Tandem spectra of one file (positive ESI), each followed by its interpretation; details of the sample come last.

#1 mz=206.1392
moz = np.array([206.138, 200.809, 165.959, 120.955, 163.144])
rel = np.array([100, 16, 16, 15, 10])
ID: Composition C9H20NO4+; not identified further. A better scan would help confirm this. RT = 5.1 min

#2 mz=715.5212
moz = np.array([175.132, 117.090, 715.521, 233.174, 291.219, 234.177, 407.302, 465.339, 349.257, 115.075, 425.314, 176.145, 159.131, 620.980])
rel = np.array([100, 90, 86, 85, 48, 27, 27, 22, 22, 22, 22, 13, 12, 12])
ion = ["C9H19O3+", "C6H13O2+", "precursor", "C12H25O4+", "", "", "C21H43O7+", "C24H49O8+", "C18H37O6+", "C6H11O2+", "C21H45O8+", "", "", ""]
ID: Tentatively PPG (12), CC(O)COC(C)COC(C)COC(C)COC(C)COC(C)COC(C)COC(C)COC(C)COC(C)COC(C)COC(C)CO (C36H74O13, [M+H]+). RT = 5.5 min.
Chance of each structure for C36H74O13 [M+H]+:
- PPG (12), CC(O)COC(C)COC(C)COC(C)COC(C)COC(C)COC(C)COC(C)COC(C)COC(C)COC(C)COC(C)CO: 0.69
- none of these: 0.31

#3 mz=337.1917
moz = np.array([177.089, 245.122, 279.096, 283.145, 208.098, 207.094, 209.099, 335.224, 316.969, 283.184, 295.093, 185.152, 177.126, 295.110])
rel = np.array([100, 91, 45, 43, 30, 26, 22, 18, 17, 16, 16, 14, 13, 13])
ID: Ion formula probably C21H25N2O2+. Some main peaks are unassigned, so the spectrum may be mixed. RT = 5.2 min

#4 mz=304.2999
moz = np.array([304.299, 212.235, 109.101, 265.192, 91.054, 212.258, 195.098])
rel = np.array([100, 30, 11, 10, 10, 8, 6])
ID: Ion formula probably C21H38N+. A better scan would help confirm this. RT = 5.5 min

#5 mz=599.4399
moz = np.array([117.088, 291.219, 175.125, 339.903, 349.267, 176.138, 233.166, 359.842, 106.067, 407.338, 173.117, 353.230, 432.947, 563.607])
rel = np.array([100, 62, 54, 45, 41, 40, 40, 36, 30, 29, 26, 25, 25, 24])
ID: Ion formula probably C30H63O11+. A better scan would help confirm this. Some main peaks are unassigned, so the spectrum may be mixed. RT = 5.0 min

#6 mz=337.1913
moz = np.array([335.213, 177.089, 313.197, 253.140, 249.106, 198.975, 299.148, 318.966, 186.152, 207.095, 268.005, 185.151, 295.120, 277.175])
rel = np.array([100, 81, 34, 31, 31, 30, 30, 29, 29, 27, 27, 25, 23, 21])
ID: Ion formula probably C21H25N2O2+. Some main peaks are unassigned, so the spectrum may be mixed. RT = 5.2 min

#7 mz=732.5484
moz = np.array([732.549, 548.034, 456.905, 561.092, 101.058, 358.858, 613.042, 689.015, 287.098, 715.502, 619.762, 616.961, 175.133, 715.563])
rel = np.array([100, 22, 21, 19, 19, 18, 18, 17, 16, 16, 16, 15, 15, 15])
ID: Ion formula probably C36H78NO13+. This ion alone may not settle the call. Some main peaks are unassigned, so the spectrum may be mixed. RT = 5.6 min

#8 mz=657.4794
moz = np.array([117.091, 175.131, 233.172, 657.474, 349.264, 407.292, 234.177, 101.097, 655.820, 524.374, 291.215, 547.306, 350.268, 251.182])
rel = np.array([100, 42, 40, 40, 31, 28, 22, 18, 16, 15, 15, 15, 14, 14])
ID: Likely PPG (11), CC(O)COC(C)COC(C)COC(C)COC(C)COC(C)COC(C)COC(C)COC(C)COC(C)COC(C)CO (C33H68O12, [M+H]+). Some main peaks are unassigned, so the spectrum may be mixed. RT = 5.2 min

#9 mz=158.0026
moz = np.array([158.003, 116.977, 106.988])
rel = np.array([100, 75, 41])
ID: Likely inorganic or metal-containing ion. A better scan would help confirm this. RT = 5.1 min

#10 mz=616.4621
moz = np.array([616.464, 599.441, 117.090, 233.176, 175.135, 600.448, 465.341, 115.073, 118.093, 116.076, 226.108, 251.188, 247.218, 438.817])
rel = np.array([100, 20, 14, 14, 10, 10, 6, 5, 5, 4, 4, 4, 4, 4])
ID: Ion formula probably C30H66NO11+. This ion alone may not settle the call. RT = 5.0 min

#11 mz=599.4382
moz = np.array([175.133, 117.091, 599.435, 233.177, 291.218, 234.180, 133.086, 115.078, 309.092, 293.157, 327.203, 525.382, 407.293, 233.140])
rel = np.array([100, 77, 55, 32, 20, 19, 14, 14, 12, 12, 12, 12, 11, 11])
ion = ["C9H19O3+", "C6H13O2+", "precursor", "", "C15H31O5+", "", "C6H13O3+", "", "", "C13H25O7+", "C14H31O8+", "", "", ""]
ID: Tentatively PPG (10), CC(O)COC(C)COC(C)COC(C)COC(C)COC(C)COC(C)COC(C)COC(C)COC(C)CO (C30H62O11, [M+H]+). RT = 5.0 min.
Chance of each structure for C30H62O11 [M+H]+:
- PPG (10), CC(O)COC(C)COC(C)COC(C)COC(C)COC(C)COC(C)COC(C)COC(C)COC(C)CO: 0.54
- CC(O)COC(C)COC(C)COC(C)COC(C)COCC(C)OCC(C)OCC(C)OCC(C)OCC(C)O: 0.17
- none of these: 0.29

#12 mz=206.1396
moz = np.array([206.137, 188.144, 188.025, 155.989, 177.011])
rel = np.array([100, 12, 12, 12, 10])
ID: Ion formula probably C9H20NO4+. A better scan would help confirm this. RT = 5.4 min

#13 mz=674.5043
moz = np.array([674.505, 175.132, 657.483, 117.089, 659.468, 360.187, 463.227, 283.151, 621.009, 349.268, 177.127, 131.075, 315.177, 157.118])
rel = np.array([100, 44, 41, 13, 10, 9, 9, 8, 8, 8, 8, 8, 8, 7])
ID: Ion formula probably C33H72NO12+. This ion alone may not settle the call. RT = 5.2 min

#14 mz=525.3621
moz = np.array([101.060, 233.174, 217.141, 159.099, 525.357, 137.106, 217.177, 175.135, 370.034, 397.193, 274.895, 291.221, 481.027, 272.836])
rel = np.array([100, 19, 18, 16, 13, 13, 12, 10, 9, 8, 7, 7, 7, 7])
ion = ["C5H9O2+", "C12H25O4+", "", "", "precursor", "", "", "", "", "", "", "", "", ""]
ID: Ion formula probably C26H53O10+. RT = 5.1 min.
Chance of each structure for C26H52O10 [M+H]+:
- CC(=O)OCCCOCCCOCCCOCCCOCCCOCCCOCCCOCCCO: 0.17
- none of these: 0.83

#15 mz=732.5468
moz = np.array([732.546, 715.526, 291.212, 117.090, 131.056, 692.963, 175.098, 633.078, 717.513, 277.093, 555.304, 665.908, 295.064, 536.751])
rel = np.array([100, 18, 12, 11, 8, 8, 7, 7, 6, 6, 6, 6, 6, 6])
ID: Composition C36H78NO13+; not identified further. This ion alone may not settle the call. RT = 5.5 min

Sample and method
Sample origin: Homo sapiens
MS platform: maXis
Preparation in this study: Saliva extracted with methanol-water (4:1); reverse-phase C18 LC-MS/MS, positive electrospray ionisation, maXis QTOF; features processed with MZmine2 and GNPS.
Material: saliva
Method: C18 reverse phase, ESI positive, maXis
Dentition stage: Mixed
Extract: methanol-water (4:1)
Clinical group: healthy, caries free
Dataset: Children Saliva
Keywords: Saliva Childhood Caries Health
